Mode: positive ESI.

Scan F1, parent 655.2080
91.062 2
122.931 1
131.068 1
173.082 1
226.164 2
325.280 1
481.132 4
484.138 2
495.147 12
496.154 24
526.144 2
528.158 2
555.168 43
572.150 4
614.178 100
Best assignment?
Unknown. Eluted at 370 s.

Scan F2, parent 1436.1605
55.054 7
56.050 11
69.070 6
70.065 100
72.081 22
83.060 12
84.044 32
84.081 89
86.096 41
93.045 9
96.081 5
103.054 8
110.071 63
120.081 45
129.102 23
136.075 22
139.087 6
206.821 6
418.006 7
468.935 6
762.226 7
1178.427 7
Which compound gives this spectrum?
Small ions: 139.087 C7H11N2O+, 136.075 C8H10NO+, 129.102 C6H13N2O+, 120.081 C8H10N+, 110.071 C5H8N3+, 103.054 C8H7+, 96.081 C6H10N+, 93.045 C5H5N2+, 86.096 C5H12N+, 84.081 C5H10N+, 84.044 C4H6NO+, 83.060 C4H7N2+, 72.081 C4H10N+, 70.065 C4H8N+, 69.070 C5H9+, 56.050 C3H6N+, 55.054 C4H7+. Eluted at 374 s.

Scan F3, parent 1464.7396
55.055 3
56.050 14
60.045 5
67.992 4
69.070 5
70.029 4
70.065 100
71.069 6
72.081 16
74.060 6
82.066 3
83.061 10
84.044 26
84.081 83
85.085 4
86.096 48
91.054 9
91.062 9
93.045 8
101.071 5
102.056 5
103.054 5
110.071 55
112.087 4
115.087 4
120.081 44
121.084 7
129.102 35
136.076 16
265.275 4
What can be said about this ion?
Small ions: 136.076 C8H10NO+, 129.102 C6H13N2O+, 120.081 C8H10N+, 110.071 C5H8N3+, 103.054 C8H7+, 101.071 C4H9N2O+, 93.045 C5H5N2+, 91.054 C7H7+, 86.096 C5H12N+, 84.081 C5H10N+, 84.044 C4H6NO+, 83.061 C4H7N2+, 74.060 C3H8NO+, 72.081 C4H10N+, 70.065 C4H8N+, 69.070 C5H9+, 56.050 C3H6N+. Eluted at 377 s.

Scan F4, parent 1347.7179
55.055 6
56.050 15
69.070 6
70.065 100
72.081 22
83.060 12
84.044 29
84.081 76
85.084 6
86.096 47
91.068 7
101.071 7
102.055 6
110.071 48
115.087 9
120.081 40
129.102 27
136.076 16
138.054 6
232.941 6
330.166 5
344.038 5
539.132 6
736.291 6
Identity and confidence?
Small ions: 136.076 C8H10NO+, 129.102 C6H13N2O+, 120.081 C8H10N+, 115.087 C5H11N2O+, 110.071 C5H8N3+, 102.055 C4H8NO2+, 101.071 C4H9N2O+, 86.096 C5H12N+, 84.081 C5H10N+, 84.044 C4H6NO+, 83.060 C4H7N2+, 72.081 C4H10N+, 70.065 C4H8N+, 69.070 C5H9+, 56.050 C3H6N+, 55.055 C4H7+. Eluted at 386 s.

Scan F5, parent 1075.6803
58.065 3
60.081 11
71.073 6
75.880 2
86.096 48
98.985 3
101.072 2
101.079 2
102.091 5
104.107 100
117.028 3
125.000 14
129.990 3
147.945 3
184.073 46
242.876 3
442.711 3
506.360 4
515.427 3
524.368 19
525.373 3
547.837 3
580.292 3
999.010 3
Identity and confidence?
Small ions: 104.107 C5H14NO+, 86.096 C5H12N+, 60.081 C3H10N+. Eluted at 491 s.

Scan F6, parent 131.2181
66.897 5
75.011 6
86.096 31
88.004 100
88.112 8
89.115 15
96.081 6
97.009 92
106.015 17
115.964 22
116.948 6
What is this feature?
Not annotated. Eluted at 492 s.

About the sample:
Organism or sample type: Mus musculus
Acquired on: Q Exactive
Material: blood serum
Extract: 70% methanol
Dataset: BAAT knockout mouse metabolome
Repository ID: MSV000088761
